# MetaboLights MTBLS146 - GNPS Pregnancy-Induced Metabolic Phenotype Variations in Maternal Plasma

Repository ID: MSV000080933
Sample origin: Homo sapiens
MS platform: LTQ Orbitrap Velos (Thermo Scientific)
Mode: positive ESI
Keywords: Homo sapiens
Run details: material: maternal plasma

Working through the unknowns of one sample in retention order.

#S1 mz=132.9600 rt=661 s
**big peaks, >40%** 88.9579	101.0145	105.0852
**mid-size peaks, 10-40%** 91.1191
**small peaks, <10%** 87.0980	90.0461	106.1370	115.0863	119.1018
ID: Likely inorganic or metal-containing ion. This scan alone may not settle the call. Confidence 0.78.

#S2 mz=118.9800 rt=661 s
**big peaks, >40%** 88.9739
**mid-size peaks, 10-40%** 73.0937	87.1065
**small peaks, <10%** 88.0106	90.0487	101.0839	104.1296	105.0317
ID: Likely inorganic or metal-containing ion. This scan alone may not settle the call. Confidence 0.78.

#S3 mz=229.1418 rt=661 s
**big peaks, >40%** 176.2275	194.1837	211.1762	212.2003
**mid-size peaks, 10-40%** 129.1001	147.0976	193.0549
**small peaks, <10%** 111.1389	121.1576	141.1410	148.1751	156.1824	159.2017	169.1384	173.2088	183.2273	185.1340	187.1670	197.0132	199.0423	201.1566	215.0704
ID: Ion formula probably C12H21O4+. This scan alone may not settle the call. Much of the strong signal is not assigned to this ion.

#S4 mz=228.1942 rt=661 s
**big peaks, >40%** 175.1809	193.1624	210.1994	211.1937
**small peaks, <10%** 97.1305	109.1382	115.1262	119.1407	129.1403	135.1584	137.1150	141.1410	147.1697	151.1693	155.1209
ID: Ion formula probably C13H26NO2+. This scan alone may not settle the call. Much of the strong signal is not assigned to this ion.

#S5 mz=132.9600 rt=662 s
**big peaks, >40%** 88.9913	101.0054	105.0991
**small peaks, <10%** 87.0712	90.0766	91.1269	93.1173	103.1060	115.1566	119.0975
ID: Likely inorganic or metal-containing ion. This scan alone may not settle the call. Confidence 0.78.

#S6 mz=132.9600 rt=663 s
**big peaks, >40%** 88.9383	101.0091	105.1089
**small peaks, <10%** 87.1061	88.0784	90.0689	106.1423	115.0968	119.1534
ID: Likely inorganic or metal-containing ion. This scan alone may not settle the call. Confidence 0.78.

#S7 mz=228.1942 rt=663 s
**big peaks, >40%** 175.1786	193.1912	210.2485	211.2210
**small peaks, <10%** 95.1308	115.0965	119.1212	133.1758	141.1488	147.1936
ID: Ion formula probably C13H26NO2+. This scan alone may not settle the call. Much of the strong signal is not assigned to this ion.

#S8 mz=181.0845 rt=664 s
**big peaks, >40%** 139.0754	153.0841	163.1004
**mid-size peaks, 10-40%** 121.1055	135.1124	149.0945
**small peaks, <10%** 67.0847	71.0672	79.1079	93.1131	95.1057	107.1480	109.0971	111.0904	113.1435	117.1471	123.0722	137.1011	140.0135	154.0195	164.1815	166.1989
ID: Ion formula probably C10H13O3+. This scan alone may not settle the call. Much of the strong signal is not assigned to this ion.

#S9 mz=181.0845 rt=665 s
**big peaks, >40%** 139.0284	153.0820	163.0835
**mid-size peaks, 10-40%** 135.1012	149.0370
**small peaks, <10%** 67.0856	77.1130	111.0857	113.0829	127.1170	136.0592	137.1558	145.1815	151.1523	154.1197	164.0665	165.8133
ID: Ion formula probably C10H13O3+. This scan alone may not settle the call. Much of the strong signal is not assigned to this ion.

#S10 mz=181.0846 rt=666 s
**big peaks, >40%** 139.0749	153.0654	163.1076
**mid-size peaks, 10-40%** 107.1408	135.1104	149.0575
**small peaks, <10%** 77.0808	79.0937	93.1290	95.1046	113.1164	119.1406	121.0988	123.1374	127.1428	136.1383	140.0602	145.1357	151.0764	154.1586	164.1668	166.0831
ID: Ion formula probably C10H13O3+. This scan alone may not settle the call. Much of the strong signal is not assigned to this ion.

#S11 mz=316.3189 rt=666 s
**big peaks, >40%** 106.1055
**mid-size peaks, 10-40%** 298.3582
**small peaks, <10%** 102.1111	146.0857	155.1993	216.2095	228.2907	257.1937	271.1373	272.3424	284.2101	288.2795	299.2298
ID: Ion formula probably C19H42NO2+. This scan alone may not settle the call. Much of the strong signal is not assigned to this ion.

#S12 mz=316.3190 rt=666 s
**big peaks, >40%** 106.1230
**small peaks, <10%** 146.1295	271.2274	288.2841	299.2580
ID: Ion formula probably C19H42NO2+. This scan alone may not settle the call. Much of the strong signal is not assigned to this ion.

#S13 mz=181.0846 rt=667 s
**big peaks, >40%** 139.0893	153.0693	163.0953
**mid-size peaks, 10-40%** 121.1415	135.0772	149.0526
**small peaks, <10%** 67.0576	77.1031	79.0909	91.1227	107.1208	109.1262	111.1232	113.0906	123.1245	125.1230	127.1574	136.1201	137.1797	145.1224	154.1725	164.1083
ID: Ion formula probably C10H13O3+. This scan alone may not settle the call. Much of the strong signal is not assigned to this ion.

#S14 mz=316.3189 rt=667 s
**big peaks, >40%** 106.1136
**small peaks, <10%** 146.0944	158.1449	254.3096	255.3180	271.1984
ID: Ion formula probably C19H42NO2+. This scan alone may not settle the call. Much of the strong signal is not assigned to this ion.

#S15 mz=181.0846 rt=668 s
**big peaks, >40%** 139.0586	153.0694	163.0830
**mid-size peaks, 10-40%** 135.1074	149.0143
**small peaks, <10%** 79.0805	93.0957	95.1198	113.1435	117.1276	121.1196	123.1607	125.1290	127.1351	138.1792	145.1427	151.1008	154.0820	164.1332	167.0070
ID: Ion formula probably C10H13O3+. This scan alone may not settle the call. Much of the strong signal is not assigned to this ion.

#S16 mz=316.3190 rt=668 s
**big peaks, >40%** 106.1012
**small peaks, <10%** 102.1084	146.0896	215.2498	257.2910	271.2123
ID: Ion formula probably C19H42NO2+. This scan alone may not settle the call. Much of the strong signal is not assigned to this ion.

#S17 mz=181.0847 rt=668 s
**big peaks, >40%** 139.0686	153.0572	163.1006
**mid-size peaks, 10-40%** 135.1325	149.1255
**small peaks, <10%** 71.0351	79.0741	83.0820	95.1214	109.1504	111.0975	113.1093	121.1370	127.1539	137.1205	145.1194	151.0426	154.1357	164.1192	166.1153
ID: Ion formula probably C10H13O3+. This scan alone may not settle the call. Much of the strong signal is not assigned to this ion.

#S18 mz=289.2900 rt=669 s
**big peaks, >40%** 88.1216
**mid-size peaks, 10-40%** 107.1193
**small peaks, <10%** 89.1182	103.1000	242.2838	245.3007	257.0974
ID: Ion formula probably C17H38NO2+. The selected precursor is its M+1 isotope peak.

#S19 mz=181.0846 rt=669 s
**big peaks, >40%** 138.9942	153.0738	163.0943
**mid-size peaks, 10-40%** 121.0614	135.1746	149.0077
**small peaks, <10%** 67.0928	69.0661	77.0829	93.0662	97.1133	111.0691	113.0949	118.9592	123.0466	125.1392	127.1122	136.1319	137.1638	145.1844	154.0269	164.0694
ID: Ion formula probably C10H13O3+. This scan alone may not settle the call. Much of the strong signal is not assigned to this ion.

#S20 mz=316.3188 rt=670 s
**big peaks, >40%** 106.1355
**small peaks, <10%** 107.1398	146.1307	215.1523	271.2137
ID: Ion formula probably C19H42NO2+. This scan alone may not settle the call. Much of the strong signal is not assigned to this ion.

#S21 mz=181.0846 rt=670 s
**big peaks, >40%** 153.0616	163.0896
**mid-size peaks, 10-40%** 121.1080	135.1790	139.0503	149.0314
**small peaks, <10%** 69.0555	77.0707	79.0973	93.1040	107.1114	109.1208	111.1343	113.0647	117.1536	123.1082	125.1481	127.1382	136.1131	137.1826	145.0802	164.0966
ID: Ion formula probably C10H13O3+. This scan alone may not settle the call. Much of the strong signal is not assigned to this ion.

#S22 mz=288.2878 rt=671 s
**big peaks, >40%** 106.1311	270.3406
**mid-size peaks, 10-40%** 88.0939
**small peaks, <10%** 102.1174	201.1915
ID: Ion formula probably C17H38NO2+. This scan alone may not settle the call. Much of the strong signal is not assigned to this ion.
